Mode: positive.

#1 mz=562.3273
321.3184:116, 405.4132:101, 417.3791:116, 419.5020:162, 431.4926:115, 432.3404:118, 449.4457:111, 503.2918:10000 <C24H49KO6P+ loss of C2H5NO>, 506.3062:520, 510.7791:419, 525.5396:297, 526.5264:235, 527.3077:239, 543.4956:1134, 544.4583:810, 545.3196:453
Interpretation: A weak lead: LPC 18:0, C26H54NO7P, [M+K]+. A better scan would help confirm this. Observed at 9.2 min.

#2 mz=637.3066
147.1175:156, 239.0480:144, 295.1105:119, 337.0250:793 <C11H15O8P2+>, 393.0880:1865 <C15H23O8P2+>, 394.0912:177, 469.1199:475 <C21H27O8P2+>, 525.1826:4089 <C25H35O8P2+>, 526.1859:679, 581.2448:10000 <C29H43O8P2+ loss of C4H8>, 582.2488:1970, 637.3082:1362 <precursor>
Interpretation: Tentative composition C33H51O8P2+. Observed at 7.9 min.
Structure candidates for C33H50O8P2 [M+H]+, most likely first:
- CC(C)(C)c1ccc(OP2(=O)OCC3(CO2)COP(=O)(Oc2ccc(C(C)(C)C)cc2C(C)(C)C)OC3)c(C(C)(C)C)c1 47%
- other 53%

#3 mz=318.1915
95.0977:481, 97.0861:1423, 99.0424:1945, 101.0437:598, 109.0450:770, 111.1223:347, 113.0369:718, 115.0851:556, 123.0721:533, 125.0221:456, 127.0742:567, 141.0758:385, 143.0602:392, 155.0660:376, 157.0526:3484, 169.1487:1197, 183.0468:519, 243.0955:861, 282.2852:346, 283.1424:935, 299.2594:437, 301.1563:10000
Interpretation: Composition C15H28NO6+; not identified further. A better scan would help confirm this. Some main peaks are unassigned, so the spectrum may be mixed. Observed at 8.2 min.

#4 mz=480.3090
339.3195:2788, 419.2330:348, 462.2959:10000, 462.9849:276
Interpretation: Tentative composition C23H47NO7P+. A better scan would help confirm this. Observed at 8.0 min.

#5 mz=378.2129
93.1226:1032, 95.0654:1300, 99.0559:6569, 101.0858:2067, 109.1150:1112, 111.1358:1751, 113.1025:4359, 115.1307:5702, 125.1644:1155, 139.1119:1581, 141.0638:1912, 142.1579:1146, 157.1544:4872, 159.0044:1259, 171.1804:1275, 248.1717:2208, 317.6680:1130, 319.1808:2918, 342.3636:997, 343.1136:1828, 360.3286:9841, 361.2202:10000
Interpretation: Tentative composition C17H32NO8+. A better scan would help confirm this. Observed at 8.6 min.

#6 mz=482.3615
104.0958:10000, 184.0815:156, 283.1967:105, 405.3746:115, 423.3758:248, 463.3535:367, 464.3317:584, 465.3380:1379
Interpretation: Tentative composition C24H53NO6P+. A better scan would help confirm this. Some main peaks are unassigned, so the spectrum may be mixed. Observed at 8.2 min.

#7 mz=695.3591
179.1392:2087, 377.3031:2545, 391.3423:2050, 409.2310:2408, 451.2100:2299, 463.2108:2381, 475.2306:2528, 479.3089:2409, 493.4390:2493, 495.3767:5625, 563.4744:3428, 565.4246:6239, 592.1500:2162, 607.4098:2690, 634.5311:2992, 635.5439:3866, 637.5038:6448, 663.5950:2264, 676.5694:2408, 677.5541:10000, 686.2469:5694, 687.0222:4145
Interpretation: Tentative composition C35H57N2O8P2+. This ion alone may not settle the call. Observed at 8.1 min.

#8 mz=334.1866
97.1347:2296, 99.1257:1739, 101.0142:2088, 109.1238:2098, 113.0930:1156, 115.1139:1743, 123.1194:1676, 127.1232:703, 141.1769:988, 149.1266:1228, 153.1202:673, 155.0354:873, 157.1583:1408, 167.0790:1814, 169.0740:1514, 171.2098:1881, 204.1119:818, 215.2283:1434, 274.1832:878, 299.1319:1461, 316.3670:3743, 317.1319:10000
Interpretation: Tentative composition C15H28NO7+. A better scan would help confirm this. Observed at 8.2 min.

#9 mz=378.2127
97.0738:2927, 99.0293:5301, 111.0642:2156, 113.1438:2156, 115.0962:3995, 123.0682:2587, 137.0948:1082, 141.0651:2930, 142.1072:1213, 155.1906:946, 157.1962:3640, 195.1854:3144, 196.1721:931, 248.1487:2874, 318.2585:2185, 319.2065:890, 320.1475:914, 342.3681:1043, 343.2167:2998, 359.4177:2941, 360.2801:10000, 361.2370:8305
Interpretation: Unassigned. Observed at 7.9 min.

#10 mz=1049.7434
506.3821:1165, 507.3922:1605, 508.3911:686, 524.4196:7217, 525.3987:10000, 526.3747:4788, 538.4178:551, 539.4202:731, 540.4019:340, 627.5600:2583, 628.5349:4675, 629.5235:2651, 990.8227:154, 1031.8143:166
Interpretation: Tentative composition C52H109N2O14P2+. The selected precursor is its M+2 isotope peak. Observed at 9.2 min.

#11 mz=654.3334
104.1072:95, 181.0263:227, 184.0739:1219 <C5H15NO4P+>, 230.0946:249, 283.1102:269 <C14H20O4P+>, 313.1210:479 <C15H22O5P+>, 338.1877:132, 339.1735:156, 368.2014:162, 369.1836:3638 <C19H30O5P+>, 393.0870:104, 448.1689:78, 522.3557:77, 523.3597:266, 525.1832:217, 542.2087:1229 <C25H38NO8P2+>, 581.2445:1521 <C29H43O8P2+ loss of C4H11N>, 598.2715:6621 <C29H46NO8P2+ loss of C4H8>, 637.3076:3179 <C33H51O8P2+ loss of NH3>, 654.3337:10000 <precursor>
Interpretation: Tentative composition C33H54NO8P2+. A better scan would help confirm this. Observed at 7.9 min.

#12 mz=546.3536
104.1072:221, 146.9822:10000 <C2H5NaO4P+>, 285.2799:162, 341.3061:6631 <C21H41O3+>, 363.2887:369, 487.2807:9443 <C23H45NaO7P+ loss of C3H9N>, 546.3551:1897 <precursor>
Interpretation: Probably LPC 18:0, C26H54NO7P, as [M+Na]+. Observed at 8.8 min.

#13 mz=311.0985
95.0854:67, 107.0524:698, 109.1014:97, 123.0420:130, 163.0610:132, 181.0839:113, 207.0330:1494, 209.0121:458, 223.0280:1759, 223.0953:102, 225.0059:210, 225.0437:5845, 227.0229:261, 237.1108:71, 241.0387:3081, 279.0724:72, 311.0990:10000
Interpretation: Reads as siloxane background ion. Observed at 8.4 min.

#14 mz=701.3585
189.0316:474 <C7H10O4P+>, 241.0632:1364 <C11H14O4P+>, 245.0945:2117 <C11H18O4P+>, 297.1261:135, 301.1570:309, 315.1365:169, 345.1472:189, 371.1993:374, 401.2097:10000 <C20H34O6P+>, 645.2964:107, 701.3591:767 <precursor>
Interpretation: Tentative composition C35H59O10P2+. Observed at 8.6 min.

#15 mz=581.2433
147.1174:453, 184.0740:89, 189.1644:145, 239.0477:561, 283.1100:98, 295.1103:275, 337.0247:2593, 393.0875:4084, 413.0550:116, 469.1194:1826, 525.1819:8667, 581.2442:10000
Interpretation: Candidate ion formulas, none certain: C29H43O8P2+ 0.25. Neutral losses: C4H8 to 525.1819. Fragments with one fitting formula: 147.1174 C11H15+. Observed at 8.1 min.

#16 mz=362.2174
97.0544:1117, 99.0621:1683, 111.1330:768, 113.1490:1227, 115.1457:615, 123.0387:780, 132.1723:343, 139.1294:439, 141.0862:417, 157.1196:1621, 232.1695:426 <C15H22NO+>, 243.2484:480, 287.2394:431, 295.2874:363, 299.3719:343, 302.0990:566, 303.1037:581, 317.2487:370, 327.1931:1522, 343.3593:484, 344.3493:2755, 345.2156:10000
Interpretation: Composition C17H32NO7+; not identified further. A better scan would help confirm this. Observed at 8.8 min.

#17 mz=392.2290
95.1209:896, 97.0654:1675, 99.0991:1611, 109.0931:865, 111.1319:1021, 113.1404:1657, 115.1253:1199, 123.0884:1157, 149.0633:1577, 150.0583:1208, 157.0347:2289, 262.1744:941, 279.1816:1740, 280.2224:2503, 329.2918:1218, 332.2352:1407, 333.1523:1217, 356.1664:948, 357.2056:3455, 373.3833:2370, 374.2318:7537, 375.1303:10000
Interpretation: Tentative composition C18H34NO8+. A better scan would help confirm this. Observed at 8.4 min.

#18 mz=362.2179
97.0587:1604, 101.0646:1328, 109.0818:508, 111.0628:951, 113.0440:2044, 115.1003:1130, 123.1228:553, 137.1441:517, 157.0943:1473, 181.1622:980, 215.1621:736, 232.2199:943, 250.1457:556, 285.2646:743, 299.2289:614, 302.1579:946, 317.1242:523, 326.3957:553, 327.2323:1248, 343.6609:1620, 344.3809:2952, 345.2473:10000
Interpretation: Composition C17H32NO7+; not identified further. A better scan would help confirm this. Observed at 8.2 min.

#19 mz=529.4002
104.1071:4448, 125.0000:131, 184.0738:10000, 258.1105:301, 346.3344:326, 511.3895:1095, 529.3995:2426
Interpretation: Candidate ion formulas, none certain: C32H53N2O4+ 0.83; C25H58N2O7P+ 0.15. The first would be C32H52N2O4 as [M+H]+. Assuming C32H53N2O4+: assigned ions: 511.3895 C32H51N2O3+, 104.1071 C5H14NO+. Neutral losses: H2O to 511.3895. Observed at 8.1 min.

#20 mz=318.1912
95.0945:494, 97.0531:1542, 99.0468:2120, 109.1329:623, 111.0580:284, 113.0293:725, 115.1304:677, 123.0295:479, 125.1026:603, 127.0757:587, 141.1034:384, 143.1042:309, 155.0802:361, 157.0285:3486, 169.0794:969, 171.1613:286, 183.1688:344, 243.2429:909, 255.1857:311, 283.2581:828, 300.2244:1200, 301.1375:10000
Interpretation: Composition C15H28NO6+; not identified further. A better scan would help confirm this. Some main peaks are unassigned, so the spectrum may be mixed. Observed at 8.7 min.

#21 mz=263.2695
95.0854:322, 104.9923:1552, 109.1014:373, 121.1017:216, 123.0806:274, 123.1170:272, 132.1386:10000 <C7H18NO+>, 133.1014:215, 135.1172:193, 137.0964:231, 146.1544:199, 161.1332:175, 175.1114:204, 203.1072:253, 205.1225:196, 217.1228:299, 217.1591:246, 221.1178:175, 245.1173:411, 245.1540:915, 245.1908:270, 245.2270:944
Interpretation: Tentative composition C14H35N2O2+. Observed at 8.7 min.

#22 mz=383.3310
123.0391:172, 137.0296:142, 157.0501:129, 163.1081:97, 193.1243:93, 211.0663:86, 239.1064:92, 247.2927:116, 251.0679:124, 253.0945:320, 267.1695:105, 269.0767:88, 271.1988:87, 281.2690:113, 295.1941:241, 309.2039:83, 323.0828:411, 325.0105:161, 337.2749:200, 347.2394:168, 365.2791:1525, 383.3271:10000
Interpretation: Fragments with one fitting formula: 163.1081 C6H15N2O3+, 157.0501 C7H9O4+. Observed at 8.7 min.

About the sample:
Organism or sample type: Homo sapiens
MS platform: LTQ Velos ETD
Sample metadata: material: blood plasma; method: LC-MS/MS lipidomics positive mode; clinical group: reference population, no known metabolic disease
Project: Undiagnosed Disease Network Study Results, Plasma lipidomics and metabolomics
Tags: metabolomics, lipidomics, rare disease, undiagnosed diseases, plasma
